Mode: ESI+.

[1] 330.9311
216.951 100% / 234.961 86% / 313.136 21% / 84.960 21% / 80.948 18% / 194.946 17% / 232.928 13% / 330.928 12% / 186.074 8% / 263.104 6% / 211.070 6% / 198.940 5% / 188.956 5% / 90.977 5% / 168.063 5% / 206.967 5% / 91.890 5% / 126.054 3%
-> Likely inorganic or metal-containing ion. Retention time: 0.7 min.

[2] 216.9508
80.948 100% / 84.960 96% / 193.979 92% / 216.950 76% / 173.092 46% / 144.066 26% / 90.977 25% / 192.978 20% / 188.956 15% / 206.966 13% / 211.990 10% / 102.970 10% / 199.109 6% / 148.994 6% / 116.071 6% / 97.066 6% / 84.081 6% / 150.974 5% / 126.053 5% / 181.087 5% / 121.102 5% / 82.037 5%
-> Likely inorganic or metal-containing ion. This scan alone may not settle the call. Retention time: 0.7 min.

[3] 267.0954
204.087 100% <C8H14NO5+ (C2H2NNa lost)> / 186.076 57% <C8H12NO4+ (C2H4NNaO lost)> / 138.055 51% <C7H8NO2+> / 144.066 32% <C6H10NO3+> / 126.055 26% <C6H8NO2+> / 168.066 21% <C8H10NO3+ (C2H6NNaO2 lost)> / 222.097 18% / 249.085 18% <C10H14N2NaO4+ (H2O lost)> / 103.039 12% <C4H7O3+> / 267.096 12% <C10H16N2NaO5+ precursor> / 249.116 7% / 98.060 6% <C5H8NO+> / 104.042 6% / 97.028 5% <C5H5O2+> / 84.045 5% <C4H6NO+> / 235.101 5% / 127.039 4% <C6H7O3+> / 231.107 4% / 242.098 4% / 87.044 4% / 85.029 4% / 230.993 4% / 104.107 3% / 193.020 3% / 111.044 3% / 96.044 3% / 75.044 3% / 99.044 3%
-> [M+Na]+ of C10H16N2O5, probably Palythine, COC1=C(NCC(=O)O)CC(O)(CO)CC1=N. Likely class: Carboxylic acids and derivatives. Another ion of the same compound would help confirm this. Retention time: 0.8 min.

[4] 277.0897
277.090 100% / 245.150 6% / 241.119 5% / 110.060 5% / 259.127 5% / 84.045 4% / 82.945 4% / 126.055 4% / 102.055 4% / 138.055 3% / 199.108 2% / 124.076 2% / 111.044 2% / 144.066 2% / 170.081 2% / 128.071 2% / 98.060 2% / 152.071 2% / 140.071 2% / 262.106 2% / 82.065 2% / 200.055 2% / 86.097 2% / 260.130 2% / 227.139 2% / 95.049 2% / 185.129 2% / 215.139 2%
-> Fragments with one fitting formula: 170.081 C8H12NO3+, 152.071 C8H10NO2+, 144.066 C6H10NO3+, 140.071 C7H10NO2+, 138.055 C7H8NO2+, 128.071 C6H10NO2+, 126.055 C6H8NO2+, 124.076 C7H10NO+, 111.044 C6H7O2+, 110.060 C6H8NO+, 102.055 C4H8NO2+, 98.060 C5H8NO+, 95.049 C6H7O+, 86.097 C5H12N+, 84.045 C4H6NO+, 82.065 C5H8N+. Commonly read as 86.097 (leucine or isoleucine immonium), 84.045 (glutamate or glutamine fragment), though other structures fit. Formula: undetermined. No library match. Retention time: 0.8 min.

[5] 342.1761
85.029 100% <C4H5O2+> / 87.044 43% <C4H7O2+> / 127.039 42% <C6H7O3+> / 111.044 41% <C6H7O2+> / 145.049 39% <C6H9O4+> / 169.049 38% <C8H9O4+> / 99.044 38% <C5H7O2+> / 129.055 32% <C6H9O3+> / 97.028 29% <C5H5O2+> / 163.060 20% <C6H11O5+> / 225.040 20% / 155.034 18% <C7H7O4+> / 83.049 18% <C5H7O+> / 75.044 17% <C3H7O2+> / 85.065 16% <C5H9O+> / 143.070 16% <C7H11O3+> / 239.056 15% / 179.034 15% <C9H7O4+> / 113.060 15% <C6H9O2+> / 115.039 15% <C5H7O3+> / 215.056 14% / 257.066 14% / 125.023 13% <C6H5O3+> / 289.091 13% / 91.039 13% <C3H7O3+> / 101.060 13% <C5H9O2+> / 275.076 12% / 161.081 12% <C7H13O4+>
-> Likely formula C13H24O9 ([M+NH4]+, ion C13H28NO9+). Likely class: Organooxygen compounds. Retention time: 1.2 min.

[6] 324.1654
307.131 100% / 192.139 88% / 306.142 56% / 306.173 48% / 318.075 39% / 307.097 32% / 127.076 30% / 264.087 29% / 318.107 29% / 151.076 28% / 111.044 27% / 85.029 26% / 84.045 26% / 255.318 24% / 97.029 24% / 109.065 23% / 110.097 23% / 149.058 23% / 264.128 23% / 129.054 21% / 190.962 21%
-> Fragments with one fitting formula: 111.044 C6H7O2+, 110.097 C7H12N+, 109.065 C7H9O+, 97.029 C5H5O2+, 85.029 C4H5O2+, 84.045 C4H6NO+. Commonly read as 84.045 (glutamate or glutamine fragment), though other structures fit. Formula: undetermined. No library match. Retention time: 2.0 min.

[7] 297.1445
297.145 100% <C14H21N2O5+ precursor> / 280.117 38% / 279.134 24% <C14H19N2O4+ (H2O lost)> / 252.123 15% <C13H18NO4+ (CH3NO lost)> / 262.107 11% <C14H16NO4+ (H2O + NH3 lost)> / 165.066 10% <C8H9N2O2+> / 265.119 10% <C13H17N2O4+ (CH4O lost)> / 206.117 10% <C12H16NO2+ (C2H5NO3 lost)> / 279.098 7% / 208.133 7% <C12H18NO2+ (C2H3NO3 lost)> / 251.139 7% <C13H19N2O3+ (CH2O2 lost)> / 237.123 7% <C12H17N2O3+ (C2H4O2 lost)> / 190.123 7% <C12H16NO+> / 234.113 7% <C13H16NO3+ (CH5NO2 lost)> / 180.138 6% <C11H18NO+> / 110.060 6% <C6H8NO+> / 166.048 6% / 124.076 6% <C7H10NO+> / 247.109 6% <C13H15N2O3+ (CH6O2 lost)> / 196.097 5% <C10H14NO3+> / 279.171 5% / 261.123 5% <C14H17N2O3+ (2 H2O lost)> / 183.077 5% <C8H11N2O3+> / 236.092 4% <C12H14NO4+ (C2H7NO lost)> / 208.097 4% <C11H14NO3+ (C3H7NO2 lost)> / 251.100 4% / 192.102 4% <C11H14NO2+> / 135.117 4% <C10H15+>
-> The ion is C14H21N2O5+. Retention time: 3.3 min.

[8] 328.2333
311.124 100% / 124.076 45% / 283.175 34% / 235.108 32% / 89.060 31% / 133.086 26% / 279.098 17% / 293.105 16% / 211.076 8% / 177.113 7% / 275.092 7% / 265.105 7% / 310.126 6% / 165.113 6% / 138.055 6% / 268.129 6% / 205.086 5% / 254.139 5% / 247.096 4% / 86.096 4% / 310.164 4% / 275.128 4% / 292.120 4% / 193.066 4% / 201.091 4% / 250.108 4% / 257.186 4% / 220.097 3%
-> Ion formula probably C14H34NO7+. This spectrum alone may not be enough to confirm it. Retention time: 3.4 min.

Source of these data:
Instrument: Q Exactive
Preparation in this study: Dissolved organic matter, solid-phase extracted (PPL); LC-MS/MS on Q Exactive, positive mode.
This injection: method: Q Exactive, positive mode, MS2; material: dissolved organic matter
Data set: DOM Interlab-LCMS Lab1
Keywords: DOM, Interlab compariso
